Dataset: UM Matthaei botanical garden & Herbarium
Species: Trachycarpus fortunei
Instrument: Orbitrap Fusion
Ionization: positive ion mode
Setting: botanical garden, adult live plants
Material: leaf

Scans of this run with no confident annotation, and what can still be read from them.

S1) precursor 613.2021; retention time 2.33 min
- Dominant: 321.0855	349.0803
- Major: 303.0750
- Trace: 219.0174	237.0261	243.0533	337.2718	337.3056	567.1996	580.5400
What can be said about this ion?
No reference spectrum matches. Formula candidates: C30H33N2O12+ 0.20.

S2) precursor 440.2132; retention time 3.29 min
- Dominant: 202.1073 [C9H16NO4+]
- Major: 220.1179 [C9H18NO5+]	328.1390 [C15H22NO7+]
- Minor: 90.0554 [C3H8NO2+]	184.0967 [C9H14NO3+]	211.0956	234.0975 [C9H16NO6+]	262.1286 [C11H20NO6+]	346.1490 [C15H24NO8+ loss of C3H10O3]	364.1596 [C15H26NO9+ loss of C3H8O2]
What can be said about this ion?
Likely formula C18H33NO11 ([M+H]+, ion C18H34NO11+).

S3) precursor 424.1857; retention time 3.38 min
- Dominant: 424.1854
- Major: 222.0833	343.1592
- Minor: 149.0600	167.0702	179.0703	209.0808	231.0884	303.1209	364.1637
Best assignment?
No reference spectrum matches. No formula scored well. Neutral losses: C2H4O2 to 364.1637.

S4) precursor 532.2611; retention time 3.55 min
- Dominant: 101.0602 [C5H9O2+]	259.1174 [C12H19O6+]
- Major: 83.0497 [C5H7O+]	119.0704 [C5H11O3+]	127.0391 [C6H7O3+]	227.0912 [C11H15O5+]	245.1022 [C11H17O6+]	299.1492
- Minor: 73.0655 [C4H9O+]	209.0799
Best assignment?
Ion formula probably C21H42NO14+.
Ranked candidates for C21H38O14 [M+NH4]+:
- CCCOC1OC(C)C(O)C(O)C1OC1OC(C)C(O)C(OC2OC(CO)C(O)C(O)C2O)C1O 14%
- CCC1OC(OCC2OC(OCC3OC(C)C(O)C(O)C3O)C(O)C(OC)C2O)C(O)C(O)C1O 6%
- CC(C)C1OC(C)C(OC2OC(COC3OC(CO)C(O)C(O)C3O)C(O)C(O)C2O)C(O)C1O 4%
- CCC1OC(C)C(OC2OC(COC3OC(CO)C(O)C(O)C3O)C(O)C(O)C2O)C(OC)C1O 4%
- not listed 72%

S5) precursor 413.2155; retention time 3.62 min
- Dominant: 413.2146 [C19H34NaO8+ precursor]
- Minor: 85.0291 [C4H5O2+]	127.0388 [C6H7O3+]	145.0494 [C6H9O4+]
- Trace: 163.0597 [C6H11O5+]	365.3107
Identity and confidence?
Ion formula C19H34NaO8+; adduct and structure open. This scan alone may not settle the call.

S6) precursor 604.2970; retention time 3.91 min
- Dominant: 202.1073 [C9H16NO4+]	328.1388 [C15H22NO7+]	364.1598 [C15H26NO9+]
- Major: 220.1180 [C9H18NO5+]	262.1287 [C11H20NO6+]
- Minor: 90.0556 [C3H8NO2+]	184.0968 [C9H14NO3+]	205.1229 [C13H17O2+]	234.0969 [C9H16NO6+]	346.1496 [C15H24NO8+]
What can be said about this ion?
Ion formula probably C28H46NO13+.

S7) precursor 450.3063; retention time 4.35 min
- Dominant: 288.0582	288.2531 [C16H34NO3+]	450.3060 [C22H44NO8+ precursor]
- Major: 270.2426 [C16H32NO2+]	287.0549
- Minor: 85.0290 [C4H5O2+]
- Trace: 127.0388	145.0496	252.2316	330.2638
Which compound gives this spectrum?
Likely formula C22H43NO8 ([M+H]+, ion C22H44NO8+). This scan alone may not settle the call.

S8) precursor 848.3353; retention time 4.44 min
- Dominant: 207.0652 [C11H11O4+]
- Minor: 127.0392 [C6H7O3+]	179.9048	209.0802 [C11H13O4+]	351.1072 [C17H19O8+]	369.1176 [C17H21O9+]	410.8888
- Trace: 90.0055	337.0839	402.8085
Which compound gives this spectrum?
Likely formula C41H50O18 ([M+NH4]+, ion C41H54NO18+).
